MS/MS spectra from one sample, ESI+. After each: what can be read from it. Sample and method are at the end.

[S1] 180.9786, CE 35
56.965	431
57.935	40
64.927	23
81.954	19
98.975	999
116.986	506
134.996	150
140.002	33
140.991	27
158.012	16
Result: Reads as inorganic or metal-containing ion. The spectrum may be mixed. Retention time: 15.0 min.

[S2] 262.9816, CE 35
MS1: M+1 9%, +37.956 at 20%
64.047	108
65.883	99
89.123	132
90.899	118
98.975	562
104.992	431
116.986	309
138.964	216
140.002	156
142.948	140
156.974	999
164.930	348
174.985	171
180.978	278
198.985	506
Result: Reads as inorganic or metal-containing ion. Retention time: 15.0 min.

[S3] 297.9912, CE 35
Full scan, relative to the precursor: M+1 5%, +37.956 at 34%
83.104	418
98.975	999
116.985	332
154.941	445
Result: Reads as inorganic or metal-containing ion. Retention time: 15.0 min.

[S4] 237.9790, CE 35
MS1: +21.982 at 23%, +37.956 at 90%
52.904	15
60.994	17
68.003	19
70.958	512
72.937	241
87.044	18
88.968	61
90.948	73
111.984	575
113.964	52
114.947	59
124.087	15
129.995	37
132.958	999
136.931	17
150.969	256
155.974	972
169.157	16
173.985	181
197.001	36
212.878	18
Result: Reads as inorganic or metal-containing ion. Retention time: 15.0 min.

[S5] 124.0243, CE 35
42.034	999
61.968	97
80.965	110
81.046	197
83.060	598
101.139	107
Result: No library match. No confident formula. The spectrum may be mixed. Retention time: 15.0 min.

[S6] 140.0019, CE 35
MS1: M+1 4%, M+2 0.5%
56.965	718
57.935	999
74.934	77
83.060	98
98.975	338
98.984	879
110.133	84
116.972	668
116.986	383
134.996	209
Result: Reads as inorganic or metal-containing ion. Retention time: 15.0 min.

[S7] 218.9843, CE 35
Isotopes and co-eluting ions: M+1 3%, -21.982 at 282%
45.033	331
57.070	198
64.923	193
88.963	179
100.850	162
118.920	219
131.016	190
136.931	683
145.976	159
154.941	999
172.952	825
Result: Reads as inorganic or metal-containing ion. Retention time: 15.0 min.

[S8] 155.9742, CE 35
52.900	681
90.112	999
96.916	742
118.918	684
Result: Reads as inorganic or metal-containing ion. Retention time: 15.0 min.

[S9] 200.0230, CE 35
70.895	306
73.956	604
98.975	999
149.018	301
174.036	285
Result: Reads as inorganic or metal-containing ion. Retention time: 15.0 min.

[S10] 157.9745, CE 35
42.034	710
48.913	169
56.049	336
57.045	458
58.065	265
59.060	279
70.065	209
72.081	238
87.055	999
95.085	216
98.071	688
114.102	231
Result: Reads as inorganic or metal-containing ion. A better scan would help confirm this. The spectrum may be mixed. Retention time: 15.0 min.

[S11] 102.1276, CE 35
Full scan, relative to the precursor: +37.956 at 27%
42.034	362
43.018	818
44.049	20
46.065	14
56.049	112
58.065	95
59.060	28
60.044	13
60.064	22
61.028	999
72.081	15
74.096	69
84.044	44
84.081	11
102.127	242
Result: The ion is C6H16N+. Some main peaks are unassigned, so the spectrum may be mixed. Retention time: 15.0 min.

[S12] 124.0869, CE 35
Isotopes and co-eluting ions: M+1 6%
42.034	999	C2H4N+
83.060	48	C4H7N2+
124.087	269	precursor
Result: Likely formula C6H9N3 ([M+H]+, ion C6H10N3+). Retention time: 15.0 min.
Ranked candidates for C6H9N3 [M+H]+: 3,3'-Iminobispropanenitrile, N#CCCNCCC#N 30%; 2-amino-4,6-dimethylpyrimidine, Cc1cc(C)nc(N)n1 13%; 2,5-dimethylpyrimidin-4-amine, Cc1ncc(C)c(N)n1 10%; not listed 47%

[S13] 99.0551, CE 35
40.018	24
41.021	20
41.026	93
42.034	999	C2H4N+
43.018	58	C2H3O+
43.029	52
43.031	25
43.037	181
44.049	124	C2H6N+
54.034	172	C3H4N+
55.037	315
56.049	100	C3H6N+
57.045	318	C2H5N2+
57.057	68
58.029	97	C2H4NO+
58.042	50
58.048	189
58.052	77
58.065	37
59.056	16
59.060	36
67.041	22
71.060	31
81.045	55	C4H5N2+
82.042	50
82.048	398
82.065	96
84.056	24
99.055	205	precursor
Result: Likely formula C4H6N2O ([M+H]+, ion C4H7N2O+). The spectrum may be mixed. Retention time: 15.0 min.

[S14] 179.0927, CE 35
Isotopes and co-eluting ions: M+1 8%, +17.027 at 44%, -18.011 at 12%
42.034	199	C2H4N+
43.018	162	C2H3O+
43.029	66
44.049	60	C2H6N+
45.033	46	C2H5O+
54.034	54	C3H4N+
67.029	69	C3H3N2+
68.049	588	C4H6N+
69.045	332	C3H5N2+
73.028	159
83.060	53	C4H7N2+
93.033	31
93.045	41	C5H5N2+
95.060	956	C5H7N2+
96.044	51	C5H6NO+
96.055	61	C4H6N3+
97.040	38
110.071	155	C5H8N3+
120.055	77	C6H6N3+
137.082	999	C6H9N4+
159.895	40
179.093	100	precursor
Result: Likely formula C8H10N4O ([M+H]+, ion C8H11N4O+). Retention time: 15.0 min.

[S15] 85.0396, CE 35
41.038	12
42.034	999	C2H4N+
44.049	694
58.065	11
68.049	50
85.039	97	precursor
Result: Likely formula C3H4N2O ([M+H]+, ion C3H5N2O+). The spectrum may be mixed. Retention time: 15.1 min.
Ranked candidates for C3H4N2O [M+H]+: 2-methyl-1,3,4-oxadiazole, Cc1nnco1 10%; not listed 90%

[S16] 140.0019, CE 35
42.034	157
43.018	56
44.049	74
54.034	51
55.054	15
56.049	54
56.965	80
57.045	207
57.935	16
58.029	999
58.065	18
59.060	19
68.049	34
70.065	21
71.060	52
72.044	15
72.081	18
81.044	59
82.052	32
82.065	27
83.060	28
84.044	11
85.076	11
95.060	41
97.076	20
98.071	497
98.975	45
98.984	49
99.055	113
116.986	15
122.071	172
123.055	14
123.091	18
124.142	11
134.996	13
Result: Reads as inorganic or metal-containing ion. A better scan would help confirm this. The spectrum may be mixed. Retention time: 15.1 min.

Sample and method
Sample origin: Homo sapiens
Mass spectrometer: Thermo Orbitrap Fusion Lumos Tribrid
This injection: method: HILIC positive mode; material: CAR-T cells; treatment: untreated control; health: leukemia, short-term responder to CD19 CAR T therapy; outcome: Short term responders
Project: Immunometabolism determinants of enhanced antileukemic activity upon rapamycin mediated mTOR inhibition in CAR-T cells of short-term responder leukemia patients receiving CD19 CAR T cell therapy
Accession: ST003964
